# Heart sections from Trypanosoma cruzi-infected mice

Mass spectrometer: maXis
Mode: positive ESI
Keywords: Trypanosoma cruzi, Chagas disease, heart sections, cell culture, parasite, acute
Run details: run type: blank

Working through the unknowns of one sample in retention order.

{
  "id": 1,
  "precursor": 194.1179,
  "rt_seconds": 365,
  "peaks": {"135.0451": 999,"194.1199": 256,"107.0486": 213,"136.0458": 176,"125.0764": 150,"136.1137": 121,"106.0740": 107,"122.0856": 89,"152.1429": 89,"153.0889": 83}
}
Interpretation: The ion is C11H16NO2+. This scan alone may not settle the call.
Structure candidates, most likely first: (4-carboxyphenyl)methyl-trimethylazanium, C[N+](C)(C)Cc1ccc(C(=O)O)cc1 as [M]+: 13% | 2-phenyl-2-(trimethylazaniumyl)acetate, C[N+](C)(C)C(C(=O)[O-])c1ccccc1 as [M+H]+: 3% | C[N+](C)(C)CC(=O)c1ccc(O)cc1 as [M]+ (in silico): 3% | other: 81%
Peak assignments: 194.1199 precursor | 136.1137 C9H14N+ (loss of C2H2O2) | 135.0451 C8H7O2+ (loss of C3H9N) | 107.0486 C7H7O+ (loss of C4H9NO)

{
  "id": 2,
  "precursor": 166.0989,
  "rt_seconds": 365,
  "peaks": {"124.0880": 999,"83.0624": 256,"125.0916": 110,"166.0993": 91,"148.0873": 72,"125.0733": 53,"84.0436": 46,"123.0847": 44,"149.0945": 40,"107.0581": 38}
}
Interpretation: Likely formula C8H11N3O ([M+H]+, ion C8H12N3O+). This scan alone may not settle the call.
Peak assignments: 166.0993 precursor | 148.0873 C8H10N3+ (loss of H2O) | 124.0880 C6H10N3+ (loss of C2H2O) | 84.0436 C4H6NO+ (loss of C4H6N2)

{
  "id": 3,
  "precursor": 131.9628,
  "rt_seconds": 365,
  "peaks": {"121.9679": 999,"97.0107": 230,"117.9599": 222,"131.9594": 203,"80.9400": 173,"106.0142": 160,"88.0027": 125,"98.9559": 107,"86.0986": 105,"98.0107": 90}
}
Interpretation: Reads as inorganic or metal-containing ion. This scan alone may not settle the call.

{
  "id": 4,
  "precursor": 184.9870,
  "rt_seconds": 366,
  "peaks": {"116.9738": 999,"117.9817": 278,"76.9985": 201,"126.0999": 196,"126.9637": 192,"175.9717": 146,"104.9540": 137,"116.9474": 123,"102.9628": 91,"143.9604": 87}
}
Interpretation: Reads as inorganic or metal-containing ion. This scan alone may not settle the call.

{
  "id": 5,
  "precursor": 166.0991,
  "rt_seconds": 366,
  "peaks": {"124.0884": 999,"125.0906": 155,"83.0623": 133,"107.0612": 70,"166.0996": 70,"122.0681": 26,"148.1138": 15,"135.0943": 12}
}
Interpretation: Likely formula C8H11N3O ([M+H]+, ion C8H12N3O+).

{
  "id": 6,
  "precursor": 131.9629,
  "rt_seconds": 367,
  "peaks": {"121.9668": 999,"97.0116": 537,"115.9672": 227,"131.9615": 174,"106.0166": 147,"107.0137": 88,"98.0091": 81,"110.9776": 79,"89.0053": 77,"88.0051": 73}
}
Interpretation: Reads as inorganic or metal-containing ion. This scan alone may not settle the call.

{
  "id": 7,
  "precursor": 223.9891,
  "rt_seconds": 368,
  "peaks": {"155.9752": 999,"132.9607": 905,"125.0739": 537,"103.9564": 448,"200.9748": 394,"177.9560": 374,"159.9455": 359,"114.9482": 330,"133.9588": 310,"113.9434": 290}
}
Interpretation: Reads as inorganic or metal-containing ion. This scan alone may not settle the call.

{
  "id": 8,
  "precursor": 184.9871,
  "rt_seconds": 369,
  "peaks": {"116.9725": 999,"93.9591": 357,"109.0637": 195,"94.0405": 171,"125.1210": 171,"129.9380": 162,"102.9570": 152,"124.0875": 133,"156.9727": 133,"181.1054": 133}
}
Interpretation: Reads as inorganic or metal-containing ion. This scan alone may not settle the call.

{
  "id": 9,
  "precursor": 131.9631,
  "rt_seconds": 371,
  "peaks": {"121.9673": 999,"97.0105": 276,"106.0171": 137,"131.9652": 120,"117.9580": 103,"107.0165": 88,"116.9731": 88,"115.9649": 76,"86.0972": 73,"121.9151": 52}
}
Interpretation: Reads as inorganic or metal-containing ion. This scan alone may not settle the call.

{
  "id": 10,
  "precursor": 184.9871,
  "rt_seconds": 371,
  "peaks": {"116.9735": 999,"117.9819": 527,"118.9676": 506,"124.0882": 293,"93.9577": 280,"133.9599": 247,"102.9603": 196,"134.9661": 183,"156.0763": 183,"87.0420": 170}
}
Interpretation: Reads as inorganic or metal-containing ion. This scan alone may not settle the call.

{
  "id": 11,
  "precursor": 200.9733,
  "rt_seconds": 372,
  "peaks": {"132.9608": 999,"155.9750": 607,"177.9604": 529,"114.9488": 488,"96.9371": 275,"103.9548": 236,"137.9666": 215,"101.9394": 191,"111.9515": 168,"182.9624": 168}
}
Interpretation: Reads as inorganic or metal-containing ion. This scan alone may not settle the call.

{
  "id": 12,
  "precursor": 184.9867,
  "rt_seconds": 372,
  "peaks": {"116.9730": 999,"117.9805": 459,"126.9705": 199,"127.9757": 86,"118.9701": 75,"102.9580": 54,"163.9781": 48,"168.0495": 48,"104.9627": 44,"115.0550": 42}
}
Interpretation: Reads as inorganic or metal-containing ion.

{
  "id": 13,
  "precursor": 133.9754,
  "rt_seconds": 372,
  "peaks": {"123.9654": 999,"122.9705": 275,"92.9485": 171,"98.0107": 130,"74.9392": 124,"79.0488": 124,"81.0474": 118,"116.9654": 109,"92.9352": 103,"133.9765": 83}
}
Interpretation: Reads as inorganic or metal-containing ion. This scan alone may not settle the call.

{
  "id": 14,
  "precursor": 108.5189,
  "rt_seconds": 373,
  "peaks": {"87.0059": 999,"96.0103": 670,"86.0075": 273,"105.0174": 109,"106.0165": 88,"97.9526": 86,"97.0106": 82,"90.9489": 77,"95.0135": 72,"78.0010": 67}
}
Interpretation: Formula: undetermined. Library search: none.

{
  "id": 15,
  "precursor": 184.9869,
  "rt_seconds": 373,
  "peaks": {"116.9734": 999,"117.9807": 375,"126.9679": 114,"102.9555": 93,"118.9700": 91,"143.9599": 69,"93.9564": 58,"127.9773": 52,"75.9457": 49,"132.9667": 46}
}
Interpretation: Reads as inorganic or metal-containing ion.

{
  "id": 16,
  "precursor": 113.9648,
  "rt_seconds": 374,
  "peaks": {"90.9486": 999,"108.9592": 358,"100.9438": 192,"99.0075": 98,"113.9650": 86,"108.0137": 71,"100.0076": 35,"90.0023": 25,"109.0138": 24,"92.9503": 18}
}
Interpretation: Probably not a sample metabolite as such: iron adduct ion, FeC2H4NO+.

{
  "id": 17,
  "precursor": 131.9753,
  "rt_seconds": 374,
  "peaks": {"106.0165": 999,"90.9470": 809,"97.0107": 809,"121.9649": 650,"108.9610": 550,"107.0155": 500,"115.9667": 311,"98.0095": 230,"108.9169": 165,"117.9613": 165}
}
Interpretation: Reads as inorganic or metal-containing ion.

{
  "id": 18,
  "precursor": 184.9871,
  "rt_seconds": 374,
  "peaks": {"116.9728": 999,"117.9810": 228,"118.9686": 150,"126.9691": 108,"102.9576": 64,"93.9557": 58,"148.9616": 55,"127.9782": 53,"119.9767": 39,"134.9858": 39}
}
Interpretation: Reads as inorganic or metal-containing ion.

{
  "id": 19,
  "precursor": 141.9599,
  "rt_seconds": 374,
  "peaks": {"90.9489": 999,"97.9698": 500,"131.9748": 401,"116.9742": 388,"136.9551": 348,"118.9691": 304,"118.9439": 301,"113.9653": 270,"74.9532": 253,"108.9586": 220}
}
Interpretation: Reads as inorganic or metal-containing ion.

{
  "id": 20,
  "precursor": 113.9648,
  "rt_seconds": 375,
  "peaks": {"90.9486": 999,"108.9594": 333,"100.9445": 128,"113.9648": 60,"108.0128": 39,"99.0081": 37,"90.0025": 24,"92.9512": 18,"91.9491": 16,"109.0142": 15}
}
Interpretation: Probably not a sample metabolite as such: iron adduct ion, FeC2H4NO+. This scan alone may not settle the call.

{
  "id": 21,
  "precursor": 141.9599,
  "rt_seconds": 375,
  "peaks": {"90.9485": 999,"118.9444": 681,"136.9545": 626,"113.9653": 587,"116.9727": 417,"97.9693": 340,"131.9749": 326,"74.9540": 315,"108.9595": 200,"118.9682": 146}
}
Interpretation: Reads as inorganic or metal-containing ion.

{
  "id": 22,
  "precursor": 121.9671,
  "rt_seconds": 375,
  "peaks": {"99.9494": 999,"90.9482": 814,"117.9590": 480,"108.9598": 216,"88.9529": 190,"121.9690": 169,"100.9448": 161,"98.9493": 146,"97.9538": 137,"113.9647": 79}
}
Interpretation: Reads as inorganic or metal-containing ion.

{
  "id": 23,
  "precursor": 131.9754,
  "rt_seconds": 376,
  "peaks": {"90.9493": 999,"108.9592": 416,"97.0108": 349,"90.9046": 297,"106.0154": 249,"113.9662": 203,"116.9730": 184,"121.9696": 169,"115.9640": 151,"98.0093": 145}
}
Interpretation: Reads as inorganic or metal-containing ion.

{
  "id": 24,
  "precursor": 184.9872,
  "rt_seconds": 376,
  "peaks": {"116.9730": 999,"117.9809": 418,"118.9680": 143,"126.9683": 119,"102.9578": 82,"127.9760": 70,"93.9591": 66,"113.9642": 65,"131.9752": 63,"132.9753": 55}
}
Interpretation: Reads as inorganic or metal-containing ion.

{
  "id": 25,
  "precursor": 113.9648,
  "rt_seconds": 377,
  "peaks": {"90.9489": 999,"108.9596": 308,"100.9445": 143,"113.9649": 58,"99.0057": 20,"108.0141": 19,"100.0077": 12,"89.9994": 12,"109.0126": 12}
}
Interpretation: Probably not a sample metabolite as such: iron adduct ion, FeC2H4NO+. This scan alone may not settle the call.

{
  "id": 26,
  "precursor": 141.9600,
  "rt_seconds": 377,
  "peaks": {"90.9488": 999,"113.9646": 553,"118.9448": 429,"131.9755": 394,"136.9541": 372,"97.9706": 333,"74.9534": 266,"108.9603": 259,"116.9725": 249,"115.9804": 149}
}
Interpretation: Reads as inorganic or metal-containing ion.

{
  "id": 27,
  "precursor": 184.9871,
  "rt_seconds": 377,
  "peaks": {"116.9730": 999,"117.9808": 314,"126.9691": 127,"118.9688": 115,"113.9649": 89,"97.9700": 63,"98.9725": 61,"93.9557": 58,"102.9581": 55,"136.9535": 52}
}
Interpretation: Reads as inorganic or metal-containing ion.

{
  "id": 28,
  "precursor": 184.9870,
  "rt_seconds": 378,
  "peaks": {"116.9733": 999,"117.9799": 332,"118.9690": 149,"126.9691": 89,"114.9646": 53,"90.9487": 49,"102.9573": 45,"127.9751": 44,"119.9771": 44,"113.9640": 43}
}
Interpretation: Reads as inorganic or metal-containing ion.

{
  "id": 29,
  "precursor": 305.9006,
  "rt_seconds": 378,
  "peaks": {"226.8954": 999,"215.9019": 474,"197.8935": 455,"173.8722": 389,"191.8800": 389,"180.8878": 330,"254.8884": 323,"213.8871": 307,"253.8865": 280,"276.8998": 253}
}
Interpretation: Tentative formulas, best first: C7H5BrN3O2S2+ 0.18. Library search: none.

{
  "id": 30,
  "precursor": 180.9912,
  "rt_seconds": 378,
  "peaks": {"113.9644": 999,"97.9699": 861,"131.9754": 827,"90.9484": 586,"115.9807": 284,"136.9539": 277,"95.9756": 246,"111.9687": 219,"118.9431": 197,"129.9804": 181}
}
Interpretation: Reads as inorganic or metal-containing ion.

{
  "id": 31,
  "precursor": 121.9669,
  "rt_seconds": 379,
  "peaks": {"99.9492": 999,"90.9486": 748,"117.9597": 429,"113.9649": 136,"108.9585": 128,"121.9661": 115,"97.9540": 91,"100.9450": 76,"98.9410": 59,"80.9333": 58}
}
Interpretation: Reads as inorganic or metal-containing ion.

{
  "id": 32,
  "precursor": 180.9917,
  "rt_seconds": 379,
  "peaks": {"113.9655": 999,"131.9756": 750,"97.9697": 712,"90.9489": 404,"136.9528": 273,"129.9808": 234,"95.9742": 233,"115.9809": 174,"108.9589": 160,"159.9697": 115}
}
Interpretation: Reads as inorganic or metal-containing ion.

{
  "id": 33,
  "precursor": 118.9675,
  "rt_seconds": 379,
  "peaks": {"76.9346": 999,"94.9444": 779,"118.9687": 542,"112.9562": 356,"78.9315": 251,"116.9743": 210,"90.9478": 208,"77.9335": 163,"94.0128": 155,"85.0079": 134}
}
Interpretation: Reads as inorganic or metal-containing ion.

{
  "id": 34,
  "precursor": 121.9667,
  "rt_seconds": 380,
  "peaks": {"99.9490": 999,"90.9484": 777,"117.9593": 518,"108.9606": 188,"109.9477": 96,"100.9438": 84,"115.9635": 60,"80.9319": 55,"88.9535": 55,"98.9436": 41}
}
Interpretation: Reads as inorganic or metal-containing ion.
